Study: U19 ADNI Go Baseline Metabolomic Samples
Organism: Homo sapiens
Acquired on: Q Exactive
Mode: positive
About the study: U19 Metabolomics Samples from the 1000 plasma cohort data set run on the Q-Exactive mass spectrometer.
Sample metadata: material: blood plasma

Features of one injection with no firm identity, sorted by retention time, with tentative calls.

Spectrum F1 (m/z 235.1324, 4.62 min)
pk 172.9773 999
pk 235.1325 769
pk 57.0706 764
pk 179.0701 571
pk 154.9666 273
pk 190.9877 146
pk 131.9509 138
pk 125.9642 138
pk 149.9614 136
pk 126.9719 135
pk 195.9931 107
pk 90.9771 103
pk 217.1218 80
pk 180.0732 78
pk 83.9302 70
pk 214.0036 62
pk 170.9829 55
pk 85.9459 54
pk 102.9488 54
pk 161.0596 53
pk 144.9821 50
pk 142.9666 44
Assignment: Ion formula probably C14H19O3+. Much of the strong signal is not assigned to this ion.

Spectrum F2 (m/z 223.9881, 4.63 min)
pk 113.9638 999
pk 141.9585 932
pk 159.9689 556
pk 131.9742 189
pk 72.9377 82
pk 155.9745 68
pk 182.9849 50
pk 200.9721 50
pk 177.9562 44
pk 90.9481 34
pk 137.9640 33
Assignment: Likely inorganic or metal-containing ion. (p = 0.80)

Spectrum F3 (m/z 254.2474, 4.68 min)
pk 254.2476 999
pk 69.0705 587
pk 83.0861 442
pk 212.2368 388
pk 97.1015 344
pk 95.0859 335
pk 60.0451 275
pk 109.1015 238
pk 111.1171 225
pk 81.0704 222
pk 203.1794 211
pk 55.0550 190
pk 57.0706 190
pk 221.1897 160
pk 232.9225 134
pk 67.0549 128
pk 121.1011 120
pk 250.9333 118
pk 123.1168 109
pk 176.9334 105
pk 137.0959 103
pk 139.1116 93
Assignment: Ion C16H32NO+, likely [M+H]+ of C16H31NO; structure open. (p = 0.85).
Assigned peaks: m/z 55.0550 C4H7+ loss of C12H25NO; m/z 57.0706 C4H9+ loss of C12H23NO; m/z 60.0451 C2H6NO+ loss of C14H26; m/z 67.0549 C5H7+ loss of C11H25NO; m/z 69.0705 C5H9+ loss of C11H23NO; m/z 81.0704 C6H9+ loss of C10H23NO; m/z 83.0861 C6H11+ loss of C10H21NO; m/z 95.0859 C7H11+ loss of C9H21NO; m/z 97.1015 C7H13+ loss of C9H19NO; m/z 109.1015 C8H13+ loss of C8H19NO; m/z 111.1171 C8H15+ loss of C8H17NO; m/z 121.1011 C9H13+ loss of C7H19NO; m/z 123.1168 C9H15+ loss of C7H17NO; m/z 137.0959 C9H13O+ loss of C7H19N; m/z 139.1116 C9H15O+ loss of C7H17N; m/z 212.2368 C14H30N+ loss of C2H2O; m/z 254.2476 precursor
Possible structures for C16H31NO [M+H]+ (probability): 0.16 N-[(E)-tetradec-2-enyl]acetamide, CCCCCCCCCCCC=CCNC(C)=O; 0.84 none of these

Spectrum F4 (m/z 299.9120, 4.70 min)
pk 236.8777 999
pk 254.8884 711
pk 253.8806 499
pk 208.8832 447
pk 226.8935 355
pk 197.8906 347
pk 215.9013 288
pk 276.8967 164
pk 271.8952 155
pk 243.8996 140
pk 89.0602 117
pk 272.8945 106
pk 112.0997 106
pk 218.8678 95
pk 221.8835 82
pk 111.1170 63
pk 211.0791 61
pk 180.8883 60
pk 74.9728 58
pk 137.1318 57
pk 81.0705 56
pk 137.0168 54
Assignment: Likely inorganic or metal-containing ion. (p = 0.80)

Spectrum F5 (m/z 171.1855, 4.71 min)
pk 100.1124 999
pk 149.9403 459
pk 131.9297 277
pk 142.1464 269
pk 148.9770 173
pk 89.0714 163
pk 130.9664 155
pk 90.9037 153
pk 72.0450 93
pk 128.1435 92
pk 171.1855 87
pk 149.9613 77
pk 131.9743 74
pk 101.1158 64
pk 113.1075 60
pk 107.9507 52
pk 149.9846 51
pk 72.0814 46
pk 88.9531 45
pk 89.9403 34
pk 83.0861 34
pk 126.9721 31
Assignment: Composition C10H23N2+; not identified further. A better scan would help confirm this.

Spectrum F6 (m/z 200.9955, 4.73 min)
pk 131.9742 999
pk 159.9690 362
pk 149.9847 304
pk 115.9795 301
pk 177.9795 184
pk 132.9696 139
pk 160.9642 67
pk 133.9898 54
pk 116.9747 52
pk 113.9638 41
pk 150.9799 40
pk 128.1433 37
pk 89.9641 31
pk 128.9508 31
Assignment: Likely inorganic or metal-containing ion. (p = 0.80)

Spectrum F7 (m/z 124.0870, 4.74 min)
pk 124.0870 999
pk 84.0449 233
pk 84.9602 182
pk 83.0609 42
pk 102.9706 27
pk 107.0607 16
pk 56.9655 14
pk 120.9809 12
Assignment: Ion formula probably C6H10N3+. This spectrum alone may not be enough to confirm it.

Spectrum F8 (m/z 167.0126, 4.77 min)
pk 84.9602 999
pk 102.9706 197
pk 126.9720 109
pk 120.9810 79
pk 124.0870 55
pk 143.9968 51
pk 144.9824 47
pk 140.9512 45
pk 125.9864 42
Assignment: Likely inorganic or metal-containing ion. (p = 0.80)

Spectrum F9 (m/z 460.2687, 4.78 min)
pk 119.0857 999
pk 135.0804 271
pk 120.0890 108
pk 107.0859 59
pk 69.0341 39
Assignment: Formula candidates: C26H38NO6+ 0.85. Assuming C26H38NO6+: fragments: 135.0804 C9H11O+, 119.0857 C9H11+, 107.0859 C8H11+. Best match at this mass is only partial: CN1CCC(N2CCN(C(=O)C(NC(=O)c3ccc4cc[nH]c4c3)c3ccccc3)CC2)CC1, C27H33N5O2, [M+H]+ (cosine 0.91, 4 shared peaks).

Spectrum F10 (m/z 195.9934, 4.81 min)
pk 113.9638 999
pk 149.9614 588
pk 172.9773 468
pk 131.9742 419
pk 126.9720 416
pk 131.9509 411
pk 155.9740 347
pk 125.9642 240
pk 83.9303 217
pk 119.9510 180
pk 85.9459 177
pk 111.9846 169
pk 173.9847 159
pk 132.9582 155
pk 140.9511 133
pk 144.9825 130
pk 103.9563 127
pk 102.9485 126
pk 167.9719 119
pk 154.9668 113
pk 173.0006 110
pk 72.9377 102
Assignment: Likely inorganic or metal-containing ion. (p = 0.80)

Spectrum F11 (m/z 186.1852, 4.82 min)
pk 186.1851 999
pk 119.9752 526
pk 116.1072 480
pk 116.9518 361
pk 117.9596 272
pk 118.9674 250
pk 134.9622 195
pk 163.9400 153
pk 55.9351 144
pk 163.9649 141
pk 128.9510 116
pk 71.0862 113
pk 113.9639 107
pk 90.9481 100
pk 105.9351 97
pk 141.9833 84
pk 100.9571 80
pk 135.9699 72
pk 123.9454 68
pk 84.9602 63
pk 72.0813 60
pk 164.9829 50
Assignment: Ion C11H24NO+, likely [M+H]+ of C11H23NO; structure open. Much of the strong signal is not assigned to this ion.

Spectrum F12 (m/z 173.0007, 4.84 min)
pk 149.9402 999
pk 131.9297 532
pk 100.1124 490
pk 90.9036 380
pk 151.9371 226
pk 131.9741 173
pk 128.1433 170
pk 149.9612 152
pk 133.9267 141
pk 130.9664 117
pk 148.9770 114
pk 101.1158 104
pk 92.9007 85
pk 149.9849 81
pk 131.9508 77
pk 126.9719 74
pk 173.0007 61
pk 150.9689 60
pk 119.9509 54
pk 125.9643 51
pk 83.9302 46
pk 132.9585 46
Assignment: Likely inorganic or metal-containing ion. (p = 0.80)

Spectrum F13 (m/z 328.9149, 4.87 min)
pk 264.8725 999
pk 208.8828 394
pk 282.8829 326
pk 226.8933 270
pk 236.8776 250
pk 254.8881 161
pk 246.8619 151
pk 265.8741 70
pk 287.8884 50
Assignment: Likely inorganic or metal-containing ion. (p = 0.80)

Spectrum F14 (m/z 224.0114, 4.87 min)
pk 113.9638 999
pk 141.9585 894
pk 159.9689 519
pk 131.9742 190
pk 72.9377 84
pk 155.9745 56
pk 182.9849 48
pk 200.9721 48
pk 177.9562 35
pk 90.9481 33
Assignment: Likely inorganic or metal-containing ion. (p = 0.80)

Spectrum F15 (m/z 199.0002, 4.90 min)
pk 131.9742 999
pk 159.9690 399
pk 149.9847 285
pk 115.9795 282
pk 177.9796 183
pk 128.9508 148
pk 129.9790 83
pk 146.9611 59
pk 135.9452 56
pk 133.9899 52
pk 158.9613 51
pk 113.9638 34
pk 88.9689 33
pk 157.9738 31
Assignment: Likely inorganic or metal-containing ion. (p = 0.80)

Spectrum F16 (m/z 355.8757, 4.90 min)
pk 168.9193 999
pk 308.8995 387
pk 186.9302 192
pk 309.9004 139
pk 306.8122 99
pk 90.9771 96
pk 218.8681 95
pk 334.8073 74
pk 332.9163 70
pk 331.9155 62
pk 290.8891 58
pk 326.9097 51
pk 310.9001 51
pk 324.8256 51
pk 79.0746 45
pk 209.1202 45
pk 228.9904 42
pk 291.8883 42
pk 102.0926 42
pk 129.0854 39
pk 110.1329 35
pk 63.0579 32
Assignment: Likely inorganic or metal-containing ion. (p = 0.80)

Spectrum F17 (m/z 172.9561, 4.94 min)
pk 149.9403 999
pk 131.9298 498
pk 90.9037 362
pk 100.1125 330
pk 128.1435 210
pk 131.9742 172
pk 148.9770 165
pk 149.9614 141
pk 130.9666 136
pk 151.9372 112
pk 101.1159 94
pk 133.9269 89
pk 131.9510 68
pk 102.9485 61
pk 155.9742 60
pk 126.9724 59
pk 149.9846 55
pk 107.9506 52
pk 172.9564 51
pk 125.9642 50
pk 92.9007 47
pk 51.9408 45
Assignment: Likely inorganic or metal-containing ion. (p = 0.80)

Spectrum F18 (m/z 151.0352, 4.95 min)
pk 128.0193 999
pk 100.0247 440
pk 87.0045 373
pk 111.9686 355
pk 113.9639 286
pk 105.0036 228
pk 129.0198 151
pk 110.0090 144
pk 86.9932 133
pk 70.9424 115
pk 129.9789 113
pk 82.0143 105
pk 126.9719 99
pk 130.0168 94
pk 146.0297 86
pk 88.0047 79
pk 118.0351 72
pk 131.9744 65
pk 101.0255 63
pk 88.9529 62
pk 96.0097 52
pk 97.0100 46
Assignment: Reads as magnesium adduct ion (MgC5H7N2O2+). (p = 0.79)

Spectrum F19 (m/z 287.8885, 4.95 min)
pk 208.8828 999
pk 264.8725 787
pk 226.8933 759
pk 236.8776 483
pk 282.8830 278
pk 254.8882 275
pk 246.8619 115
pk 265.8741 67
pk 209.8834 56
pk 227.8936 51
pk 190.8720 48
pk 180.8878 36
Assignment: Likely inorganic or metal-containing ion. (p = 0.80)

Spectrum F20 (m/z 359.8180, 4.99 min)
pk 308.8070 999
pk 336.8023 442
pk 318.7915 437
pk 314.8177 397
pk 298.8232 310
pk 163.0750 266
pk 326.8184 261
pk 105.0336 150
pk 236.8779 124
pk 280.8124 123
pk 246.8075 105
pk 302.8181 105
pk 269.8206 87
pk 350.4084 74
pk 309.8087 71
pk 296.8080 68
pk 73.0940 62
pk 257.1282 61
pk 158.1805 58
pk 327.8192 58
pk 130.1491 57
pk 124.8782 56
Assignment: Likely inorganic or metal-containing ion. (p = 0.80)

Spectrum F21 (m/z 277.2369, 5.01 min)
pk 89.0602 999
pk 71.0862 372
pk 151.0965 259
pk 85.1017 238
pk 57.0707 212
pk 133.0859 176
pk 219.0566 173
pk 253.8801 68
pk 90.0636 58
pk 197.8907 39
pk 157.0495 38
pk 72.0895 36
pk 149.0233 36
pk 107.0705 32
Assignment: Tentatively 2-[2-(2-nonoxyethoxy)ethoxy]ethanol, CCCCCCCCCOCCOCCOCCO (C15H32O4, [M+H]+). Likely class: Organooxygen compounds. (p = 0.60).
Assigned peaks: m/z 57.0707 C4H9+; m/z 71.0862 C5H11+; m/z 85.1017 C6H13+ loss of C9H20O4; m/z 151.0965 C6H15O4+ loss of C9H18
Possible structures for C15H32O4 [M+H]+ (probability): 0.60 2-[2-(2-nonoxyethoxy)ethoxy]ethanol, CCCCCCCCCOCCOCCOCCO; 0.40 none of these

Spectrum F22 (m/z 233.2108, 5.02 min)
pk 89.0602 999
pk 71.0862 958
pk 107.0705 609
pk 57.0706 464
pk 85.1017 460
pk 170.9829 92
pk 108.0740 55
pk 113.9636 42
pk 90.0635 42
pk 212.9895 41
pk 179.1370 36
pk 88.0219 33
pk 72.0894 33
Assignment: Tentatively 2-(2-nonoxyethoxy)ethanol, CCCCCCCCCOCCOCCO (C13H28O3, [M+H]+). Likely class: Organooxygen compounds. (p = 0.57).
Assigned peaks: m/z 57.0706 C4H9+ loss of C9H20O3; m/z 71.0862 C5H11+ loss of C8H18O3; m/z 85.1017 C6H13+ loss of C7H16O3; m/z 107.0705 C4H11O3+ loss of C9H18
Possible structures for C13H28O3 [M+H]+ (probability): 0.57 2-(2-nonoxyethoxy)ethanol, CCCCCCCCCOCCOCCO; 0.04 2-[2-(7-methyloctoxy)ethoxy]ethanol, CC(C)CCCCCCOCCOCCO; 0.39 none of these
